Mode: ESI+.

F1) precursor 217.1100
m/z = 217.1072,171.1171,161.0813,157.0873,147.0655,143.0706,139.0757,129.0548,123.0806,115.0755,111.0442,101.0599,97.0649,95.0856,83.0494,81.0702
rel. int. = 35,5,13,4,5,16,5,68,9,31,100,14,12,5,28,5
label = C10H17O5+ precursor,-,C7H13O4+ loss of C3H4O,-,C6H11O4+ loss of C4H6O,C7H11O3+ loss of C3H6O2,C8H11O2+ loss of C2H6O3,C6H9O3+ loss of C4H8O2,C8H11O+ loss of C2H6O4,C6H11O2+,C6H7O2+,C5H9O2+,C6H9O+,C7H11+,C5H7O+,C6H9+
Assignment: Ion C10H17O5+, likely [M+H]+ of C10H16O5; structure open. (p = 0.72). Retention 230 s.

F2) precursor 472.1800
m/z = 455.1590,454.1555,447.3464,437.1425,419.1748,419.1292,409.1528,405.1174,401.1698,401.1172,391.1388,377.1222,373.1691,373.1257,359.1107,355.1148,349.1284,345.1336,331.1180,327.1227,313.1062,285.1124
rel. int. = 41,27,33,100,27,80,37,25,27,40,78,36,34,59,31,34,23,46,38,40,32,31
label = -,-,-,-,-,-,-,C20H21O9+ loss of CH9NO2,C18H27NO9+•,-,C20H23O8+ loss of CH7NO3,C19H21O8+ loss of C2H9NO3,-,-,-,-,C18H21O7+,C19H21O6+,C18H19O6+,C19H19O5+,C18H17O5+,-
Assignment: Ion formula C21H30NO11+; adduct and structure open. (p = 1.00). Retention 246 s.

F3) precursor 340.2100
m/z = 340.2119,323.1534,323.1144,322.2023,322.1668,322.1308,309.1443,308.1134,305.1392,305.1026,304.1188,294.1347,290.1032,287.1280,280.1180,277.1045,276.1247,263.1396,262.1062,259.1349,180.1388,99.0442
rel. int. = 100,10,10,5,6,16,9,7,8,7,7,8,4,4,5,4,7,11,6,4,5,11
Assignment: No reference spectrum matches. Formula: undetermined. By mass alone: 99.0442 C5H7O2+. Retention 233 s.

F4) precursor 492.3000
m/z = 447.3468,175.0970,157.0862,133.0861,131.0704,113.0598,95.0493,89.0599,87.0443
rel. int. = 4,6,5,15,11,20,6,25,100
label = -,C8H15O4+,C8H13O3+,C6H13O3+,C6H11O3+,C6H9O2+,C6H7O+,C4H9O2+,C4H7O2+
Assignment: [M+NH4]+ of C20H42O12; a weak lead is OCCOCCOCCOCCOCCOOCCOCCOCCOCCOCCO or something close to it. Likely class: Organooxygen compounds. (p = 0.52). Retention 230 s.
Candidates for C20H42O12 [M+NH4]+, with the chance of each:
  20% OCCOCCOCCOCCOCCOOCCOCCOCCOCCOCCO
  80% none of these

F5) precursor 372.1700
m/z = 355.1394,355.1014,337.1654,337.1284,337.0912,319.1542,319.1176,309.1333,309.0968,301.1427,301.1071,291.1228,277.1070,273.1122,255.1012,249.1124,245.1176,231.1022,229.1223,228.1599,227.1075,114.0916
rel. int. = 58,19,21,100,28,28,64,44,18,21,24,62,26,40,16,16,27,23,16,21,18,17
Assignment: Reads as metal adduct ion. (p = 0.80). Retention 232 s.

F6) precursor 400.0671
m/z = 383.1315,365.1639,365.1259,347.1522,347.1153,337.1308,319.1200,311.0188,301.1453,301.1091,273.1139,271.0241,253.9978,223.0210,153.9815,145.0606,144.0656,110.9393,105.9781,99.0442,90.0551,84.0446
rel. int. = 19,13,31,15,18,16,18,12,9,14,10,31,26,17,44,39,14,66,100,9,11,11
label = -,-,-,-,-,-,C12H21N3O5S+•,C9H15N2O4S3+ loss of C3H7NO2,-,C12H19N3O4S+•,-,C7H15N2O3S3+,C7H12NO3S3+,C6H11N2O3S2+,C2H4NO5S+,C5H9N2O3+,C6H10NO3+,-,-,C5H7O2+,C3H8NO2+,C4H6NO+
Assignment: Ion C12H22N3O6S3+, likely [M+H]+ of C12H21N3O6S3; structure open. This scan alone may not settle the call. (p = 0.73). Retention 239 s.

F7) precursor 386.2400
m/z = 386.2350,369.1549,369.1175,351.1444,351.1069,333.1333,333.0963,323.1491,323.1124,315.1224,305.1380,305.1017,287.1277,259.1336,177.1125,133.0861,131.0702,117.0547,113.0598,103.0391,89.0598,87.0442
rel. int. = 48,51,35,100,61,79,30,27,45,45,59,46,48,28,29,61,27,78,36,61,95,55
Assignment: Ion C16H36NO9+, likely [M+NH4]+ of C16H32O9; structure open. Much of the strong signal is not assigned to this ion. Retention 243 s.

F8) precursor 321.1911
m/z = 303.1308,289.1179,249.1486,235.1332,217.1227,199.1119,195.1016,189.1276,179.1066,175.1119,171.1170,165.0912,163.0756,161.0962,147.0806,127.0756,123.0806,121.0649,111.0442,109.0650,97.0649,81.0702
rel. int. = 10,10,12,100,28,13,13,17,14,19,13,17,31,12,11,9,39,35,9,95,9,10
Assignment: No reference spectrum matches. Tentative formulas, best first: C15H29O7+ (score 0.62, explains 81%). The first would be C15H28O7 as [M+H]+. If C15H29O7+: fragments: 249.1486 C15H21O3+, 235.1332 C14H19O3+, 217.1227 C14H17O2+, 189.1276 C13H17O+, 175.1119 C12H15O+, 171.1170 C13H15+, 165.0912 C10H13O2+, 163.0756 C10H11O2+, 161.0962 C11H13O+, 147.0806 C10H11O+, 127.0756 C7H11O2+, 123.0806 C8H11O+, 121.0649 C8H9O+, 111.0442 C6H7O2+, 109.0650 C7H9O+, 97.0649 C6H9O+, 81.0702 C6H9+. Retention 239 s.

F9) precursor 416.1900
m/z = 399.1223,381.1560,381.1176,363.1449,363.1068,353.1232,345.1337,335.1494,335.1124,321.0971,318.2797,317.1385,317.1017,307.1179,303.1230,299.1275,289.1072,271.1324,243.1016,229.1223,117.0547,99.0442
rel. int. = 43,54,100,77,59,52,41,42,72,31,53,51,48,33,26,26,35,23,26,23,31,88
label = -,C19H25O8+ loss of H2O + NH3,-,C19H23O7+ loss of 2 H2O + NH3,-,C17H21O8+ loss of C2H9NO,C19H21O6+ loss of H9NO3,C18H23O6+ loss of CH7NO3,C17H19O7+ loss of C2H11NO2,C16H17O7+ loss of C3H13NO2,-,C18H21O5+ loss of CH9NO4,C17H17O6+ loss of C2H13NO3,C16H19O6+,C17H19O5+,C18H19O4+,C16H17O5+,C17H19O3+,-,-,C5H9O3+,C5H7O2+
Assignment: Ion C19H30NO9+, likely [M+NH4]+ of C19H26O9; structure open. (p = 0.94). Retention 239 s.

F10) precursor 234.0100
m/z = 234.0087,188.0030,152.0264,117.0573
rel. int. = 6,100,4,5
label = C9H10Cl2NO2+ precursor,C8H8Cl2N+ loss of CH2O2,C8H7ClN+ loss of CH3ClO2,-
Assignment: Ion C9H10Cl2NO2+, likely [M+H]+ of C9H9Cl2NO2; structure open. (p = 0.88). Retention 238 s.
Candidates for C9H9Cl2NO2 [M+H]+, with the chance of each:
  16% 2-amino-3-(2,4-dichlorophenyl)propanoic acid, NC(Cc1ccc(Cl)cc1Cl)C(=O)O
  11% 2-amino-3-(3,4-dichlorophenyl)propanoic acid, NC(Cc1ccc(Cl)c(Cl)c1)C(=O)O
  3% 2-(2,6-dichlorophenyl)-2-(methylamino)acetic acid, CNC(C(=O)O)c1c(Cl)cccc1Cl
  70% none of these

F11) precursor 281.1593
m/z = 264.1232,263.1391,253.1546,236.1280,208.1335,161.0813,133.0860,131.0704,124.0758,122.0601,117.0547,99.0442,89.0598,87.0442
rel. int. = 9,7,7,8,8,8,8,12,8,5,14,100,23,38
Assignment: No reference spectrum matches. Tentative formulas, best first: C12H25O7+ (score 0.48, explains 56%). By mass alone: 161.0813 C7H13O4+, 133.0860 C6H13O3+, 131.0704 C6H11O3+, 124.0758 C7H10NO+, 122.0601 C7H8NO+, 117.0547 C5H9O3+, 89.0598 C4H9O2+, 87.0442 C4H7O2+. Retention 229 s.

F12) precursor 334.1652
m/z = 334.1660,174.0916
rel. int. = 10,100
label = C18H24NO5+ precursor,C11H12NO+
Assignment: Tentative composition C18H24NO5+. (p = 0.83). Retention 244 s.
Candidates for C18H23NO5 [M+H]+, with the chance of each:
  11% COC1COC(Oc2cc(C)c3nccc(C)c3c2)C(OC)C1O
  4% COc1cc(C)c2c(ccn2C(=O)OC(C)(C)C)c1COC(C)=O (in silico)
  85% none of these

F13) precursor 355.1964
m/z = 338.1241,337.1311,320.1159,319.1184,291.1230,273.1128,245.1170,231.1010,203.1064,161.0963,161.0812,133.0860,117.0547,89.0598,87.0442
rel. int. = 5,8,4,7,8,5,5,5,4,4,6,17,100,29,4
label = -,-,-,-,-,-,-,-,-,C11H13O+,C7H13O4+,C6H13O3+,C5H9O3+,C4H9O2+,C4H7O2+
Assignment: [M+H]+ of C15H30O9; a weak lead is COC(=O)COCCOCCOCCOCCOCCOCCO or something close to it. Likely class: Carboxylic acids and derivatives. (p = 0.51). Retention 245 s.
Candidates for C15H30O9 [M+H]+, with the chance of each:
  27% COC(=O)COCCOCCOCCOCCOCCOCCO
  73% none of these

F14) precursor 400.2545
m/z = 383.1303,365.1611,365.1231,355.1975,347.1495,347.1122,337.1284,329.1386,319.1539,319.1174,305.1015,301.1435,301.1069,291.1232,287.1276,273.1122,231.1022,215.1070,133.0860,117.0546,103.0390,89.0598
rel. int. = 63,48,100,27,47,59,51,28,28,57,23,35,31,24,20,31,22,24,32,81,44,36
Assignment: Ion C17H38NO9+, likely [M+NH4]+ of C17H34O9; structure open. Much of the strong signal is not assigned to this ion. Retention 245 s.

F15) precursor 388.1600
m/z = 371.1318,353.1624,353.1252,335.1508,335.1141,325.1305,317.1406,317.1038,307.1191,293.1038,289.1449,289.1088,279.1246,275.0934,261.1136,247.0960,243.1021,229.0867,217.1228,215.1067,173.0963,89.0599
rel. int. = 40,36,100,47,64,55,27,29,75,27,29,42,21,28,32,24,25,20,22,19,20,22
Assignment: Ion formula C17H26NO9+; adduct and structure open. This scan alone may not settle the call. Retention 242 s.

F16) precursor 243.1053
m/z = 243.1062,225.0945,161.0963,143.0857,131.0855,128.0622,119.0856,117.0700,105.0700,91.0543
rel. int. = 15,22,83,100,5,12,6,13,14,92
label = C12H19O3S+ precursor,C12H17O2S+ loss of H2O,C11H13O+ loss of CH6O2S,C11H11+,C10H11+,C10H8+•,C9H11+,C9H9+,C8H9+,C7H7+
Assignment: Ion C12H19O3S+, likely [M+H]+ of C12H18O3S; structure open. Likely class: Benzene and substituted derivatives. (p = 0.87). Retention 234 s.

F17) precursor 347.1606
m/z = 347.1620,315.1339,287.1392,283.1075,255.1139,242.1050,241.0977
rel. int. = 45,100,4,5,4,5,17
label = C18H23N2O5+ precursor,C17H19N2O4+ loss of CH4O,C16H19N2O3+ loss of C2H4O2,C16H15N2O3+ loss of C2H8O2,C15H15N2O2+ loss of C3H8O3,-,C14H13N2O2+
Assignment: [M+H]+ of C18H22N2O5; a weak lead is COc1cc(-c2nc3c(n2O)C(=O)CC(C)(C)C3)cc(OC)c1OC or something close to it. (p = 0.52). Retention 227 s.

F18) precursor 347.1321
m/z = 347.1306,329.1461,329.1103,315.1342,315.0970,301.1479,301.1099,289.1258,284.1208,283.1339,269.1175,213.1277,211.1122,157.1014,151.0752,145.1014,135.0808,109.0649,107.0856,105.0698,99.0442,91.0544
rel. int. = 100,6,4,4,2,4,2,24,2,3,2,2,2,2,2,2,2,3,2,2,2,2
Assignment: Reads as metal adduct ion. (p = 0.51). Retention 233 s.

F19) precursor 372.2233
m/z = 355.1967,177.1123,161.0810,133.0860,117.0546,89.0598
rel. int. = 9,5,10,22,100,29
label = C15H31O9+ loss of NH3,C8H17O4+ (piece *CCOCCOCCOCCO),C7H13O4+,C6H13O3+ (piece *CCOCCOCCO),C5H9O3+,C4H9O2+ (piece *CCOCCO)
Assignment: Likely COC(=O)COCCOCCOCCOCCOCCOCCO (C15H30O9, [M+NH4]+). Likely class: Carboxylic acids and derivatives. (p = 0.73). Retention 243 s.
Candidates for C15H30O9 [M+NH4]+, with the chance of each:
  73% COC(=O)COCCOCCOCCOCCOCCOCCO
  5% O=C(O)CCOCCOCCOCCOCCOCCOCCO
  22% none of these

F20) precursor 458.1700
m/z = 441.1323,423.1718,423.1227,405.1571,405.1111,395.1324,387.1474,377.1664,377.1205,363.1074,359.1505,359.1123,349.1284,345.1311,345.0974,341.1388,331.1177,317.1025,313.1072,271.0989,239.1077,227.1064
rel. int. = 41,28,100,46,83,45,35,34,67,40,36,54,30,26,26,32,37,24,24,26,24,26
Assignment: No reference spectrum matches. Formula: undetermined. Retention 236 s.

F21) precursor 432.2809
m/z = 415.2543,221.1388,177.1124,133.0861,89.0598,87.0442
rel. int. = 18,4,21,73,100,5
label = C18H39O10+ loss of NH3,C10H21O5+ (piece *CCOCCOCCOCCOCCO),C8H17O4+ (piece *CCOCCOCCOCCO),C6H13O3+ (piece *CCOCCOCCO),C4H9O2+ (piece *CCOCCO),C4H7O2+
Assignment: Likely Nonaethylene glycol, OCCOCCOCCOCCOCCOCCOCCOCCOCCO (C18H38O10, [M+NH4]+). Likely class: Organooxygen compounds. (p = 0.88). Retention 231 s.
Candidates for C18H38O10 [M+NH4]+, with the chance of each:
  88% Nonaethylene glycol, OCCOCCOCCOCCOCCOCCOCCOCCOCCO
  12% none of these

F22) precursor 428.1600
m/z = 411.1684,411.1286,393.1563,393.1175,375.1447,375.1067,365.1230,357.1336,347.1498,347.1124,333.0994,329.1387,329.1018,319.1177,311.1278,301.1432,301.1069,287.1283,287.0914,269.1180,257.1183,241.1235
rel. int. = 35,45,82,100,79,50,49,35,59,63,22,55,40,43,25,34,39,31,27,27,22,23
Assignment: Reads as metal adduct ion. (p = 0.74). Retention 238 s.

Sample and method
Source given for the study: environmental samples
MS platform: Q Exactive
Study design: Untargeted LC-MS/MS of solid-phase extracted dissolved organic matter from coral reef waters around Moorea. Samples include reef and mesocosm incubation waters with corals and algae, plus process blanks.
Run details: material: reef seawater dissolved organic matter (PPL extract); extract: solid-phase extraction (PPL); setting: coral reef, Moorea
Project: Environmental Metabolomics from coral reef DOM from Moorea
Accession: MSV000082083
